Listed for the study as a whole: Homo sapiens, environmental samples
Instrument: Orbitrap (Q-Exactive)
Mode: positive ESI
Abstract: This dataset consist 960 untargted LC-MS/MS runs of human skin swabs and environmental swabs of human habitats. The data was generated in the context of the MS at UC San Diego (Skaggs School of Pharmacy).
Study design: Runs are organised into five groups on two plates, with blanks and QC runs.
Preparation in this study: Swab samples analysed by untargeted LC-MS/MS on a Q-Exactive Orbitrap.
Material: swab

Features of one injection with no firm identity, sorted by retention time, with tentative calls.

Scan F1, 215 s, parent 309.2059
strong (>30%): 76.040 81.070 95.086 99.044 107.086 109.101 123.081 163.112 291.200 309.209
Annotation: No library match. No formula scored well. Low-mass fragments fit 163.112 C11H15O+, 109.101 C8H13+, 107.086 C8H11+, 99.044 C5H7O2+, 95.086 C7H11+, 81.070 C6H9+, 76.040 C2H6NO2+.

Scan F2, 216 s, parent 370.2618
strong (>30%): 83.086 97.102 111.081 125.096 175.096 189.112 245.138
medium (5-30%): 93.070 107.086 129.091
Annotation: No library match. No formula scored well. Low-mass fragments fit 129.091 C7H13O2+, 111.081 C7H11O+, 107.086 C8H11+, 97.102 C7H13+, 93.070 C7H9+, 83.086 C6H11+.

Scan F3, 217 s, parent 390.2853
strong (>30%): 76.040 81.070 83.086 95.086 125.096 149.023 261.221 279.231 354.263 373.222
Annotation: Ion C20H40NO6+, likely [M+H]+ of C20H39NO6; structure open. A better scan would help confirm this. (p = 0.87).
Fragment ions: 354.263 C20H36NO4+ loss of 2 H2O | 279.231 C18H31O2+ | 261.221 C18H29O+ | 149.023 C8H5O3+ | 95.086 C7H11+ | 83.086 C6H11+ | 81.070 C6H9+ | 76.040 C2H6NO2+
Possible structures for C20H39NO6 [M+H]+ (probability): O=C(O)CNC(=O)CCCCCCCC(O)C(O)CCCCCCCCO (in silico) (10%) | something else (90%)

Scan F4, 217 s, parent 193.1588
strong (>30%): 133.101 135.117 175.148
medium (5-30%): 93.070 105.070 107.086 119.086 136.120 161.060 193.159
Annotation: Ion C13H21O+, likely [M+H]+ of C13H20O; structure open. (p = 0.80).
Fragment ions: 193.159 C13H21O+ (precursor) | 175.148 C13H19+ loss of H2O | 135.117 C10H15+ loss of C3H6O | 133.101 C10H13+ loss of C3H8O | 119.086 C9H11+ loss of C4H10O | 107.086 C8H11+ loss of C5H10O | 105.070 C8H9+ loss of C5H12O | 93.070 C7H9+
Possible structures for C13H20O [M+H]+ (probability): Ionone, CC(=O)C=CC1C(C)=CCCC1(C)C (10%) | 1-(3-methyl-6-prop-1-en-2-ylcyclohex-2-en-1-yl)propan-2-one, C=C(C)C1CCC(C)=CC1CC(C)=O (5%) | pseudoionone, CC(=O)C=CC=C(C)CCC=C(C)C (4%) | something else (81%)

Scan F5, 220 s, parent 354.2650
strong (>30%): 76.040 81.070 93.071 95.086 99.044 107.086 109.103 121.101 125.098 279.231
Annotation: Ion formula probably C20H36NO4+. A better scan would help confirm this. (p = 0.69).
Fragment ions: 279.231 C18H31O2+ loss of C2H5NO2 | 107.086 C8H11+ | 99.044 C5H7O2+ | 95.086 C7H11+ | 81.070 C6H9+ | 76.040 C2H6NO2+

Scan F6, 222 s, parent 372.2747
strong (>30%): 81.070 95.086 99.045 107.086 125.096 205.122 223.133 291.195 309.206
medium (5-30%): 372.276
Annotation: Ion C20H38NO5+, likely [M+NH4]+ of C20H34O5; structure open. A better scan would help confirm this. (p = 0.75).
Fragment ions: 372.276 C20H38NO5+ (precursor) | 309.206 C18H29O4+ loss of C2H9NO | 291.195 C18H27O3+ loss of C2H11NO2 | 107.086 C8H11+ | 99.045 C5H7O2+ | 95.086 C7H11+ | 81.070 C6H9+

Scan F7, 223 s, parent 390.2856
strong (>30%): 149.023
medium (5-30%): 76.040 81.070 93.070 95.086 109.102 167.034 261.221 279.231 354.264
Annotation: Ion C20H40NO6+, likely [M+H]+ of C20H39NO6; structure open. A better scan would help confirm this. (p = 0.84).
Fragment ions: 354.264 C20H36NO4+ loss of 2 H2O | 279.231 C18H31O2+ | 261.221 C18H29O+ | 167.034 C8H7O4+ | 149.023 C8H5O3+ | 109.102 C8H13+ | 95.086 C7H11+ | 93.070 C7H9+ | 81.070 C6H9+ | 76.040 C2H6NO2+
Possible structures for C20H39NO6 [M+H]+ (probability): O=C(O)CNC(=O)CCCCCCCC(O)C(O)CCCCCCCCO (in silico) (10%) | something else (90%)

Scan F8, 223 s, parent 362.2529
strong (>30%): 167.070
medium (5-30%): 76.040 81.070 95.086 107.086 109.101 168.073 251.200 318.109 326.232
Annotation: Ion C18H36NO6+, likely [M+H]+ of C18H35NO6; structure open. (p = 0.76).
Fragment ions: 326.232 C18H32NO4+ loss of 2 H2O | 251.200 C16H27O2+ | 167.070 C9H11O3+ | 109.101 C8H13+ | 107.086 C8H11+ | 95.086 C7H11+ | 81.070 C6H9+ | 76.040 C2H6NO2+
Possible structures for C18H35NO6 [M+H]+ (probability): O=C(O)CNC(=O)CCCCCCCC(O)C(O)CCCCCCO (in silico) (19%) | something else (81%)

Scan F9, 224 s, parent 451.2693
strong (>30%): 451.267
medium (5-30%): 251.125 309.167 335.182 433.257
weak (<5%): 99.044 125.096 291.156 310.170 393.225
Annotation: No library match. No formula scored well. Low-mass fragments fit 99.044 C5H7O2+.

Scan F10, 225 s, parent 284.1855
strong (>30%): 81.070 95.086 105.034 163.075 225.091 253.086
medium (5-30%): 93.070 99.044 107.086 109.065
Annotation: Ion C15H26NO4+, likely [M+NH4]+ of C15H22O4; structure open.

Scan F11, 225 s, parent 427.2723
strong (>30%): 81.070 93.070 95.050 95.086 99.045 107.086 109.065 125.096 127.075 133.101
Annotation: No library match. Tentative formulas, best first: C23H40ClN2O3+ (96% of fragment height). Low-mass fragments fit 133.101 C10H13+, 127.075 C7H11O2+, 109.065 C7H9O+, 107.086 C8H11+, 99.045 C5H7O2+, 95.086 C7H11+, 95.050 C6H7O+, 93.070 C7H9+, 81.070 C6H9+.

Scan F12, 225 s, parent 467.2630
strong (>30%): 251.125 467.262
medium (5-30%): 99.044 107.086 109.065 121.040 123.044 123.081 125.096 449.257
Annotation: Ion formula probably C25H39O8+. A better scan would help confirm this. (p = 0.79).
Fragment ions: 467.262 C25H39O8+ (precursor) | 123.044 C7H7O2+ | 109.065 C7H9O+ | 107.086 C8H11+ | 99.044 C5H7O2+

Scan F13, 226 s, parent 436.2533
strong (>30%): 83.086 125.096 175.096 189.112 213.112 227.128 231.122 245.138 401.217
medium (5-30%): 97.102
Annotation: Ion formula probably C20H38NO9+.
Fragment ions: 401.217 C20H33O8+ loss of H2O + NH3 | 245.138 C12H21O5+ | 231.122 C11H19O5+ | 227.128 C12H19O4+ | 213.112 C11H17O4+ | 189.112 C9H17O4+ | 175.096 C8H15O4+ | 97.102 C7H13+ | 83.086 C6H11+

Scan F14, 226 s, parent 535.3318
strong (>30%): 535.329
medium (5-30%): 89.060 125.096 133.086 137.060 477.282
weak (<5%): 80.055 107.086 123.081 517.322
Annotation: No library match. No formula scored well. Losses from the precursor: H2O to 517.322. Low-mass fragments fit 133.086 C6H13O3+, 107.086 C8H11+, 89.060 C4H9O2+.

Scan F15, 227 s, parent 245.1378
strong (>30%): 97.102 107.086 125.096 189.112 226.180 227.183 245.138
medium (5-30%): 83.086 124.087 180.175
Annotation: Ion formula probably C12H21O5+. (p = 0.67).
Fragment ions: 245.138 C12H21O5+ (precursor) | 189.112 C9H17O4+ loss of C3H4O | 107.086 C8H11+ | 97.102 C7H13+ | 83.086 C6H11+

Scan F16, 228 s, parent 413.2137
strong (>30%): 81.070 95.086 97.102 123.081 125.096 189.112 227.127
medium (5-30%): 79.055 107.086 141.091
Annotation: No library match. Tentative formulas, best first: C19H34NaO8+ (100% of fragment height). Low-mass fragments fit 141.091 C8H13O2+, 107.086 C8H11+, 97.102 C7H13+, 95.086 C7H11+, 81.070 C6H9+, 79.055 C6H7+.

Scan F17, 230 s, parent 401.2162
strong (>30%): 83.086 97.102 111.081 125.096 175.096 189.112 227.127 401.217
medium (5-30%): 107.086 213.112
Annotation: Ion formula probably C20H33O8+. May be an in-source fragment. (p = 0.87).
Fragment ions: 401.217 C20H33O8+ (precursor) | 227.127 C12H19O4+ | 213.112 C11H17O4+ | 189.112 C9H17O4+ | 175.096 C8H15O4+ | 111.081 C7H11O+ | 107.086 C8H11+ | 97.102 C7H13+ | 83.086 C6H11+

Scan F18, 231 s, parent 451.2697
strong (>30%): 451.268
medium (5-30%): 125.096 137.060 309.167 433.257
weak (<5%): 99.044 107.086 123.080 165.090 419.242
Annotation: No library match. No formula scored well. Low-mass fragments fit 107.086 C8H11+, 99.044 C5H7O2+.

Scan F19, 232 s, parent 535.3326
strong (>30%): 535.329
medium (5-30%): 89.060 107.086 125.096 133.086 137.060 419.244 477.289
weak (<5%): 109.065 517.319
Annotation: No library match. No formula scored well. Low-mass fragments fit 133.086 C6H13O3+, 109.065 C7H9O+, 107.086 C8H11+, 89.060 C4H9O2+.

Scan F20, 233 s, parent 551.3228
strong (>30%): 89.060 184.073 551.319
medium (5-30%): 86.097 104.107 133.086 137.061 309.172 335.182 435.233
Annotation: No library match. No formula scored well. Low-mass fragments fit 133.086 C6H13O3+, 104.107 C5H14NO+, 89.060 C4H9O2+, 86.097 C5H12N+.

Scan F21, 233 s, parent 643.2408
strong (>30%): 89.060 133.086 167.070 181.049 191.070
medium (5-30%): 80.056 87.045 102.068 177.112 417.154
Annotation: Ion C33H39O13+, likely [M+H]+ of C33H38O13; structure open. A better scan would help confirm this. (p = 0.72).
Fragment ions: 417.154 C22H25O8+ | 191.070 C11H11O3+ | 181.049 C9H9O4+ | 177.112 C8H17O4+ | 167.070 C9H11O3+ | 133.086 C6H13O3+ | 89.060 C4H9O2+ | 87.045 C4H7O2+

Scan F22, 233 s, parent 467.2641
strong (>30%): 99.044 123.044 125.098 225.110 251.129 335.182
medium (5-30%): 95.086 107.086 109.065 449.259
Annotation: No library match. No formula scored well. Low-mass fragments fit 123.044 C7H7O2+, 109.065 C7H9O+, 107.086 C8H11+, 99.044 C5H7O2+, 95.086 C7H11+.

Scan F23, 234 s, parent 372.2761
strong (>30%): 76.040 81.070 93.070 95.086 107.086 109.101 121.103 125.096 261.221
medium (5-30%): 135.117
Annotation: Ion formula probably C20H38NO5+. (p = 0.78).
Fragment ions: 261.221 C18H29O+ | 135.117 C10H15+ | 109.101 C8H13+ | 107.086 C8H11+ | 95.086 C7H11+ | 93.070 C7H9+ | 81.070 C6H9+ | 76.040 C2H6NO2+

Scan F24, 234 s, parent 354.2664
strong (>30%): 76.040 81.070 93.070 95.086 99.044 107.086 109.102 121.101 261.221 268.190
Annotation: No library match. No formula scored well. Low-mass fragments fit 109.102 C8H13+, 107.086 C8H11+, 99.044 C5H7O2+, 95.086 C7H11+, 93.070 C7H9+, 81.070 C6H9+, 76.040 C2H6NO2+.

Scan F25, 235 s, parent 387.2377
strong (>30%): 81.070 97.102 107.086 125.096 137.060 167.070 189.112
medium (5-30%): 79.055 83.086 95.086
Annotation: Ion C20H35O7+, likely [M+H]+ of C20H34O7; structure open. (p = 0.89).
Fragment ions: 189.112 C9H17O4+ | 167.070 C9H11O3+ | 137.060 C8H9O2+ | 107.086 C8H11+ | 97.102 C7H13+ | 95.086 C7H11+ | 83.086 C6H11+ | 81.070 C6H9+ | 79.055 C6H7+
Possible structures for C20H34O7 [M+H]+ (probability): CCOC(=O)CCCCCCCC(=O)OC(=O)CCCCCCCC(=O)O (in silico) (14%) | something else (86%)

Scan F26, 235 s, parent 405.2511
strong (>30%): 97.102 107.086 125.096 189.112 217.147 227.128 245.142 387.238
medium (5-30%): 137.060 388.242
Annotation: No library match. No formula scored well. Low-mass fragments fit 107.086 C8H11+, 97.102 C7H13+.

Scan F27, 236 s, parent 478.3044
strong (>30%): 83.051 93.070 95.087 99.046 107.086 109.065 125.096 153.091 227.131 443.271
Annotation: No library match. No formula scored well. Low-mass fragments fit 109.065 C7H9O+, 107.086 C8H11+, 93.070 C7H9+.

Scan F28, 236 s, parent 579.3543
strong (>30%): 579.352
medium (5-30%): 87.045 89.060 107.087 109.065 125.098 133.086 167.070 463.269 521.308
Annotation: Ion formula probably C32H51O9+. A better scan would help confirm this.

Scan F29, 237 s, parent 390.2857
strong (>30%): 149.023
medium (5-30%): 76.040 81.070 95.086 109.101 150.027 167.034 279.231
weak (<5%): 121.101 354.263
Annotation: Ion formula probably C20H40NO6+. Another ion of the same compound would help confirm this. (p = 0.52).
Fragment ions: 354.263 C20H36NO4+ loss of 2 H2O | 279.231 C18H31O2+ | 167.034 C8H7O4+ | 149.023 C8H5O3+ | 109.101 C8H13+ | 95.086 C7H11+ | 81.070 C6H9+ | 76.040 C2H6NO2+

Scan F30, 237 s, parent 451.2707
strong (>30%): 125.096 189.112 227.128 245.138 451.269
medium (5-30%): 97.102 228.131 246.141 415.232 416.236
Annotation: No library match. No formula scored well. Low-mass fragments fit 97.102 C7H13+.

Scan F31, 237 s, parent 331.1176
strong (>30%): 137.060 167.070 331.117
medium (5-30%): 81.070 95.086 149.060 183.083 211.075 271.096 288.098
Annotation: Ion C18H19O6+, likely [M+H]+ of C18H18O6; structure open. (p = 0.81).
Fragment ions: 331.117 C18H19O6+ (precursor) | 288.098 C16H16O5+• | 271.096 C16H15O4+ loss of C2H4O2 | 211.075 C14H11O2+ | 167.070 C9H11O3+ | 149.060 C9H9O2+ | 137.060 C8H9O2+ | 95.086 C7H11+ | 81.070 C6H9+

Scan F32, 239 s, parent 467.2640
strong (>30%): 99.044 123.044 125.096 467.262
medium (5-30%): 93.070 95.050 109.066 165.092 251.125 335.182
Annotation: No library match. No formula scored well. Low-mass fragments fit 99.044 C5H7O2+, 95.050 C6H7O+, 93.070 C7H9+.

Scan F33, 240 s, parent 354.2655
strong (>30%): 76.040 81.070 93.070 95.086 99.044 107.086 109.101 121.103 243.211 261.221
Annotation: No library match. No formula scored well. Low-mass fragments fit 109.101 C8H13+, 107.086 C8H11+, 99.044 C5H7O2+, 95.086 C7H11+, 93.070 C7H9+, 81.070 C6H9+, 76.040 C2H6NO2+.

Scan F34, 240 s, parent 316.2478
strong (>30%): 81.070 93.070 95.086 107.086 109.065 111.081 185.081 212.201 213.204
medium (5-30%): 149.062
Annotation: Ion formula probably C17H34NO4+. (p = 0.79).
Fragment ions: 212.201 C13H26NO+ | 111.081 C7H11O+ | 109.065 C7H9O+ | 107.086 C8H11+ | 95.086 C7H11+ | 93.070 C7H9+ | 81.070 C6H9+
